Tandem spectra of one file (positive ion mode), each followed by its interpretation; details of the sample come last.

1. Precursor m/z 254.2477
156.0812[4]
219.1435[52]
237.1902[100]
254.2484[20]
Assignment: The ion is C16H32NO+. This scan alone may not settle the call. Much of the strong signal is not assigned to this ion. Retention 1997 s.

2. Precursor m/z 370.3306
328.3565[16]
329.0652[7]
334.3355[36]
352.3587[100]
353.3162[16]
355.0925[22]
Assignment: The ion is C22H44NO3+. This scan alone may not settle the call. Much of the strong signal is not assigned to this ion. Retention 2002 s.

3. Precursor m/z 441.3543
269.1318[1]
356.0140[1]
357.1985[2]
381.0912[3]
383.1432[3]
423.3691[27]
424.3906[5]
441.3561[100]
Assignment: Best ion formula, uncertain: C24H50NaO5+. This ion alone may not settle the call. Retention 2004 s.

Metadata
Sample origin: Homo sapiens
Instrument: LTQ Orbitrap Velos
Time: 3 hours
Treatment: MERS-CoV delta4b mutant infection
Method: lipidomics, positive mode
Material: Calu-3 2B4 cells
Title: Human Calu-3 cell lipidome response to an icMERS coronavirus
